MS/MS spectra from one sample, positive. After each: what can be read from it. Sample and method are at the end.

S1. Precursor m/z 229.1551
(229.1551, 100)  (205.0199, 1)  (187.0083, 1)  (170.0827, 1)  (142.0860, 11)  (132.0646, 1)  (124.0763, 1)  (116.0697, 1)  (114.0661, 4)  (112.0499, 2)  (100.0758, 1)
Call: Likely formula C11H20N2O3 ([M+H]+, ion C11H21N2O3+). A better scan would help confirm this. It comes off at 18 s.
Peak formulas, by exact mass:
- 229.1551 precursor
- 170.0827 C8H12NO3+
- 142.0860 C7H12NO2+
- 132.0646 C5H10NO3+
- 124.0763 C7H10NO+
- 100.0758 C5H10NO+

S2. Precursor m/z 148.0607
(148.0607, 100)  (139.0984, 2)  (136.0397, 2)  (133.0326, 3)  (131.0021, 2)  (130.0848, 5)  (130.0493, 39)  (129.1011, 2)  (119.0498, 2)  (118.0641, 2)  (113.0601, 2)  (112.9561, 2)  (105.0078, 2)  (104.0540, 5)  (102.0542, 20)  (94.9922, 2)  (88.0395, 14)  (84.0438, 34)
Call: [M+H]+ of C5H9NO4, probably glutamic acid, NC(CCC(=O)O)C(=O)O. Class: Carboxylic acids and derivatives. It comes off at 21 s.
Possible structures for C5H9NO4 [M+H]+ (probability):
- glutamic acid, NC(CCC(=O)O)C(=O)O: 0.90
- something else: 0.10
Peak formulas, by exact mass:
- 148.0607 precursor
- 130.0493 C5H8NO3+
- 102.0542 C4H8NO2+
- 88.0395 C3H6NO2+
- 84.0438 C4H6NO+

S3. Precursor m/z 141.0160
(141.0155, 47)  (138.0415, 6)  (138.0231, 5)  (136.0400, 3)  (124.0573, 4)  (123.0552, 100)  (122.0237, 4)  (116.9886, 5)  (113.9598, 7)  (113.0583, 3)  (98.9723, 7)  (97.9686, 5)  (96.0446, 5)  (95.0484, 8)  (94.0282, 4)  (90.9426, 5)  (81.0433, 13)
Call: Best ion formula, uncertain: C5H2N4Na+. This ion alone may not settle the call. It comes off at 21 s.

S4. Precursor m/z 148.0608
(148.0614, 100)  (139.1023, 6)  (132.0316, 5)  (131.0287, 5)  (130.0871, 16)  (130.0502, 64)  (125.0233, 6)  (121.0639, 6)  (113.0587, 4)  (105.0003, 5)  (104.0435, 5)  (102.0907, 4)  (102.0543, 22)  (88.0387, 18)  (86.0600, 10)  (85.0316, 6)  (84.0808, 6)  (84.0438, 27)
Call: [M+H]+ of C5H9NO4, probably glutamic acid, NC(CCC(=O)O)C(=O)O. Class: Carboxylic acids and derivatives. A better scan would help confirm this. It comes off at 22 s.
Possible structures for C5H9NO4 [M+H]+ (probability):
- glutamic acid, NC(CCC(=O)O)C(=O)O: 0.88
- something else: 0.12
Peak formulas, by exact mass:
- 148.0614 precursor
- 130.0502 C5H8NO3+
- 102.0543 C4H8NO2+
- 88.0387 C3H6NO2+
- 86.0600 C4H8NO+
- 84.0438 C4H6NO+

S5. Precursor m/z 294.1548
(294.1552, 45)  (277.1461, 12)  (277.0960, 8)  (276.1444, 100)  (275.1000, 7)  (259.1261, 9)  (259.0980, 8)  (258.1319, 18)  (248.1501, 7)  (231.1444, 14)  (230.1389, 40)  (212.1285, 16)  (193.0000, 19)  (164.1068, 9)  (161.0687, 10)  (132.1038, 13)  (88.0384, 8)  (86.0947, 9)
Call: Likely formula C12H23NO7 ([M+H]+, ion C12H24NO7+). It comes off at 22 s.
Peak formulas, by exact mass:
- 294.1552 precursor
- 276.1444 C12H22NO6+
- 258.1319 C12H20NO5+
- 248.1501 C11H22NO5+
- 230.1389 C11H20NO4+
- 212.1285 C11H18NO3+
- 164.1068 C10H14NO+
- 88.0384 C3H6NO2+
- 86.0947 C5H12N+

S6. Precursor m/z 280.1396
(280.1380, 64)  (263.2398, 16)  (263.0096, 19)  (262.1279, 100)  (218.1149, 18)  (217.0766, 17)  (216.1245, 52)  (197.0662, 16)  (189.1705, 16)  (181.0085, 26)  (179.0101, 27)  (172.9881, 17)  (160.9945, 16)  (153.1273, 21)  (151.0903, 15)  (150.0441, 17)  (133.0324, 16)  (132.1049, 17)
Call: Best ion formula, uncertain: C11H22NO7+. A better scan would help confirm this. Some main peaks are unassigned, so the spectrum may be mixed. It comes off at 23 s.

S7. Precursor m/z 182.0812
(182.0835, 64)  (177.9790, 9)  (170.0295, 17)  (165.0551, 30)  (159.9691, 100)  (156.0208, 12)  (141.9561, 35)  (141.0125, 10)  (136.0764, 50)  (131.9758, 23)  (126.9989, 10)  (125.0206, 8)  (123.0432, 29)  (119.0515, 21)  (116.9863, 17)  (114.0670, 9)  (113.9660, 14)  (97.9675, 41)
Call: Neutral losses: NH3 to 165.0551, CH2O2 to 136.0764. It comes off at 24 s.

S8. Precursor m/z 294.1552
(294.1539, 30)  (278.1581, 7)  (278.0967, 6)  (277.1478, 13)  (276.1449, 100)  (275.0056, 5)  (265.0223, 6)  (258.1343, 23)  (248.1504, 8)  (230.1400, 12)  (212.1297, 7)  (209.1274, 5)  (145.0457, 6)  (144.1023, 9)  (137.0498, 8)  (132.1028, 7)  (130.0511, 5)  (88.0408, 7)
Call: Likely formula C12H23NO7 ([M+H]+, ion C12H24NO7+). It comes off at 25 s.
Peak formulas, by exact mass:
- 294.1539 precursor
- 276.1449 C12H22NO6+
- 258.1343 C12H20NO5+
- 248.1504 C11H22NO5+
- 230.1400 C11H20NO4+
- 212.1297 C11H18NO3+
- 144.1023 C7H14NO2+
- 132.1028 C6H14NO2+
- 130.0511 C5H8NO3+
- 88.0408 C3H6NO2+

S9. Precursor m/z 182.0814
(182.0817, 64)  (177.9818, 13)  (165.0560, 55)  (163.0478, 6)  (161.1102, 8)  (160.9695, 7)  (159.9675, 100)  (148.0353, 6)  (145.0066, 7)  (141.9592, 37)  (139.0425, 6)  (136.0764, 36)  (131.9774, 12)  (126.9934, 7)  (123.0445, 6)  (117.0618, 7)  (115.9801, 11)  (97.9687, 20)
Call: Composition C9H12NO3+; not identified further. Some main peaks are unassigned, so the spectrum may be mixed. It comes off at 25 s.

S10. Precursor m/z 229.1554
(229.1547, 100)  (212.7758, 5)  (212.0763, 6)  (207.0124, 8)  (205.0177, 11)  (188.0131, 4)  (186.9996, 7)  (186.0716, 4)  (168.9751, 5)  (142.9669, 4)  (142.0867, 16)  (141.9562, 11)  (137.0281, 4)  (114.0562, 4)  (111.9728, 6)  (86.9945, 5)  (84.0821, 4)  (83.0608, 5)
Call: Best ion formula, uncertain: C11H21N2O3+. A better scan would help confirm this. It comes off at 28 s.

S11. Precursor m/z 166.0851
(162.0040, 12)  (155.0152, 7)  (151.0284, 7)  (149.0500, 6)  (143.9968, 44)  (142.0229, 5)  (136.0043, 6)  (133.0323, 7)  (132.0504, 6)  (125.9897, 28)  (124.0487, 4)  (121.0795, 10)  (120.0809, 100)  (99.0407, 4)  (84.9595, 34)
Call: [M+H]+ of C9H11NO2; best candidate, uncertain: Phenylalanine, NC(Cc1ccccc1)C(=O)O. It comes off at 28 s.

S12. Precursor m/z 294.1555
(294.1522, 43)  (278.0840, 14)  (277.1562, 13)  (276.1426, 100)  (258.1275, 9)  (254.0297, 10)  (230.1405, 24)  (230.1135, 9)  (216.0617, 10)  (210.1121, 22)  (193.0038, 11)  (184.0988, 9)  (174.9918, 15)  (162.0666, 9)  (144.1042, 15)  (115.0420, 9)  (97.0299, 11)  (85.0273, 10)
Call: Likely formula C12H23NO7 ([M+H]+, ion C12H24NO7+). A better scan would help confirm this. It comes off at 28 s.
Peak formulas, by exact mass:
- 294.1522 precursor
- 276.1426 C12H22NO6+
- 230.1405 C11H20NO4+
- 210.1121 C11H16NO3+
- 97.0299 C5H5O2+
- 85.0273 C4H5O2+

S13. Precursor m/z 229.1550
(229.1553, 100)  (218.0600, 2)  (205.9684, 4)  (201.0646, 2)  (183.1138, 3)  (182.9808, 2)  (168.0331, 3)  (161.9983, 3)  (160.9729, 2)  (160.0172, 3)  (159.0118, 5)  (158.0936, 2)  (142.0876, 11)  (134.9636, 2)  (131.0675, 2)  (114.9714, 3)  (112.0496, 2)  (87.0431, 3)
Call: Best ion formula, uncertain: C11H21N2O3+. A better scan would help confirm this. It comes off at 29 s.

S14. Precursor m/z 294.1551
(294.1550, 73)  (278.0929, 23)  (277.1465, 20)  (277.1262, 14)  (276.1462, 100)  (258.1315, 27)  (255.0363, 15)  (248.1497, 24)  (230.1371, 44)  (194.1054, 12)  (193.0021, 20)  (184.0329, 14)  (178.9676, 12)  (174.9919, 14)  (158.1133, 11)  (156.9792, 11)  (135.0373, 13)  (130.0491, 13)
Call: Likely formula C12H23NO7 ([M+H]+, ion C12H24NO7+). It comes off at 29 s.
Peak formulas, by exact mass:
- 294.1550 precursor
- 277.1262 C12H21O7+
- 276.1462 C12H22NO6+
- 258.1315 C12H20NO5+
- 248.1497 C11H22NO5+
- 230.1371 C11H20NO4+
- 130.0491 C5H8NO3+

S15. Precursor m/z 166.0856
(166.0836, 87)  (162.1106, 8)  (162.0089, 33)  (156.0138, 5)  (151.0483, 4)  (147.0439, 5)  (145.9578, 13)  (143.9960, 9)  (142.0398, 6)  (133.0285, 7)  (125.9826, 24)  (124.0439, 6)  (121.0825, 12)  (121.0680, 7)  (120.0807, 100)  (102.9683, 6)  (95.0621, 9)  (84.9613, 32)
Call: Neutral losses: CH2O2 to 120.0807. Small ions: 95.0621 C5H7N2+. It comes off at 30 s.

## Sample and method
Organism: Mus musculus
Mass spectrometer: maXis
Preparation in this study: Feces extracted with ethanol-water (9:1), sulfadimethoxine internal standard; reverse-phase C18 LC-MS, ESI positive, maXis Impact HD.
Sample metadata: extract: ethanol-water (9:1); strain: C57Bl/6; health: NASH, HCC; method: reverse phase C18, ESI positive, maXis Impact HD; material: feces; time: 6 months; antibiotics: none; treatment: normal chow diet
Project: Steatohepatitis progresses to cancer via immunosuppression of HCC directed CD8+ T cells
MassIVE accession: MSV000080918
